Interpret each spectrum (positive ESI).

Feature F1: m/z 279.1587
(149.0232, 100) C8H5O3+|(229.9236, 30)|(239.9217, 11)|(239.9021, 4)
ID: Tentatively Dibutyl phthalate, CCCCOC(=O)c1ccccc1C(=O)OCCCC or a related isomer (C16H22O4, [M+H]+). Confidence 0.54. RT = 16.1 min.
Ranked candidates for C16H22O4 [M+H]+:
  Dibutyl phthalate, CCCCOC(=O)c1ccccc1C(=O)OCCCC 35%
  something else 65%

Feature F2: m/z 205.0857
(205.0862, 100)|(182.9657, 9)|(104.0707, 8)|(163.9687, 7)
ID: Best ion formula, uncertain: C12H13O3+. A better scan would help confirm this. RT = 16.1 min

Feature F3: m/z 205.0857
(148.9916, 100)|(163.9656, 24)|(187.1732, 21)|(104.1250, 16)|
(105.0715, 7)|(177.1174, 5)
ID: Best ion formula, uncertain: C12H13O3+. A better scan would help confirm this. Much of the strong signal is not assigned to this ion. RT = 16.1 min

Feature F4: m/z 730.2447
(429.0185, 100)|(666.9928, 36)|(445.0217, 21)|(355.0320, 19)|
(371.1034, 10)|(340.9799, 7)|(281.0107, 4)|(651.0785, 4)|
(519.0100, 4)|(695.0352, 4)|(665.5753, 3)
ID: Likely siloxane background ion. A better scan would help confirm this. Confidence 0.93. RT = 16.1 min

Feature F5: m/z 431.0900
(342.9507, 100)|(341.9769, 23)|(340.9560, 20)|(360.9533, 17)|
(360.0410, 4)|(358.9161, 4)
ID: Likely inorganic or metal-containing ion. A better scan would help confirm this. Confidence 0.78. RT = 16.2 min

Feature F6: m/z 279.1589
(149.0233, 100) C8H5O3+|(229.9239, 28)|(239.9220, 10)|(239.9025, 4)|
(249.9047, 3)
ID: Tentatively Dibutyl phthalate, CCCCOC(=O)c1ccccc1C(=O)OCCCC or a related isomer (C16H22O4, [M+H]+). Confidence 0.54. RT = 16.2 min.
Ranked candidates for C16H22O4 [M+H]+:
  Dibutyl phthalate, CCCCOC(=O)c1ccccc1C(=O)OCCCC 35%
  something else 65%

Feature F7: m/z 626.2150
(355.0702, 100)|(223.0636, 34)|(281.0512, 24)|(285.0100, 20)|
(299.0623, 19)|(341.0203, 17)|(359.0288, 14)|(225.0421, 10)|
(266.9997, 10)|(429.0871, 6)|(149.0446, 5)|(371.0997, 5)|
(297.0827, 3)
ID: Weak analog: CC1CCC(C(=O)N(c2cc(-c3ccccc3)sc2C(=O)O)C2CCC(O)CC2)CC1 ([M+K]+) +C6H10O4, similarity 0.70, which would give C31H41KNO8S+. RT = 16.2 min

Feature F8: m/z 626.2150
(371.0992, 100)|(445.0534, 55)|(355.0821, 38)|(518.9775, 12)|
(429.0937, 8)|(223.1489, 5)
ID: Likely siloxane background ion. A better scan would help confirm this. Confidence 0.93. RT = 16.2 min

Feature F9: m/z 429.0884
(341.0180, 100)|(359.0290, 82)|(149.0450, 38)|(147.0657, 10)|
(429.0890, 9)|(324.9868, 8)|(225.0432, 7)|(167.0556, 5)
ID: Likely siloxane background ion. Confidence 0.95. RT = 16.3 min

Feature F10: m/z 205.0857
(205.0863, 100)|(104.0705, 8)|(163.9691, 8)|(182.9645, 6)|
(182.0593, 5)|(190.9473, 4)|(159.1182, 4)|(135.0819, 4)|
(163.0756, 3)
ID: Best ion formula, uncertain: C12H13O3+. A better scan would help confirm this. RT = 16.3 min

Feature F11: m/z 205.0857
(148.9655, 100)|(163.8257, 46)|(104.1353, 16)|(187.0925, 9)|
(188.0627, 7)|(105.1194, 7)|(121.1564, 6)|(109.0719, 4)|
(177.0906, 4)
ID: Best ion formula, uncertain: C12H13O3+. A better scan would help confirm this. Much of the strong signal is not assigned to this ion. RT = 16.4 min

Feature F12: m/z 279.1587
(149.0233, 100) C8H5O3+|(229.9238, 26)|(239.9217, 9)|(239.9016, 4)
ID: Ion C16H23O4+, likely [M+H]+ of C16H22O4; structure open. Class: Benzene and substituted derivatives. A better scan would help confirm this. Confidence 0.72. RT = 16.5 min.
Ranked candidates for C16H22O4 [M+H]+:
  Dibutyl phthalate, CCCCOC(=O)c1ccccc1C(=O)OCCCC 25%
  Diisobutyl phthalate, CC(C)COC(=O)c1ccccc1C(=O)OCC(C)C 5%
  Octyl hydrogen phthalate, CCCCCCCCOC(=O)c1ccccc1C(=O)O 4%
  something else 66%

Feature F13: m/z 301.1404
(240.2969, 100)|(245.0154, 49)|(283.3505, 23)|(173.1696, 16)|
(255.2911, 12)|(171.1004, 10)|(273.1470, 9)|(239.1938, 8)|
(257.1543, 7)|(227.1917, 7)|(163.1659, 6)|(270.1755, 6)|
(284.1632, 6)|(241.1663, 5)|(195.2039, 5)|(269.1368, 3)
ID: Best ion formula, uncertain: C16H22NaO4+. A better scan would help confirm this. Much of the strong signal is not assigned to this ion. RT = 16.6 min

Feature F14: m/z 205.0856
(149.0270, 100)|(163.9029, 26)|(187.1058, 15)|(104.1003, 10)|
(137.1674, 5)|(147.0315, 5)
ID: Best ion formula, uncertain: C12H13O3+. Much of the strong signal is not assigned to this ion. RT = 16.6 min

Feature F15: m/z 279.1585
(149.0233, 100) C8H5O3+|(229.9235, 23)|(239.9208, 11)
ID: Ion C16H23O4+, likely [M+H]+ of C16H22O4; structure open. Class: Benzene and substituted derivatives. Confidence 0.92. RT = 16.8 min.
Ranked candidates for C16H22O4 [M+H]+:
  Dibutyl phthalate, CCCCOC(=O)c1ccccc1C(=O)OCCCC 30%
  Diisobutyl phthalate, CC(C)COC(=O)c1ccccc1C(=O)OCC(C)C 8%
  MEHP, CCCCC(CC)COC(=O)c1ccccc1C(=O)O 5%
  Octyl hydrogen phthalate, CCCCCCCCOC(=O)c1ccccc1C(=O)O 5%
  something else 52%

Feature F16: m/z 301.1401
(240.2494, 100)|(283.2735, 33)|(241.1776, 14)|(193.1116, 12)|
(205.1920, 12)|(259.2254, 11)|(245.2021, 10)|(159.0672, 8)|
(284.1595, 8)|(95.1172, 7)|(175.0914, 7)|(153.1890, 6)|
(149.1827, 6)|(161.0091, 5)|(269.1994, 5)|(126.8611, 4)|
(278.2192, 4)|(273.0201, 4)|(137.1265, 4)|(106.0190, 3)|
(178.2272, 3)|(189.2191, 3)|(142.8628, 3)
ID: Composition C16H22NaO4+; not identified further. Another ion of the same compound would help confirm this. Much of the strong signal is not assigned to this ion. RT = 16.8 min

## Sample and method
MS platform: LTQ Velos ETD
Run type: blank
Method: LC-MS/MS lipidomics positive mode
Title: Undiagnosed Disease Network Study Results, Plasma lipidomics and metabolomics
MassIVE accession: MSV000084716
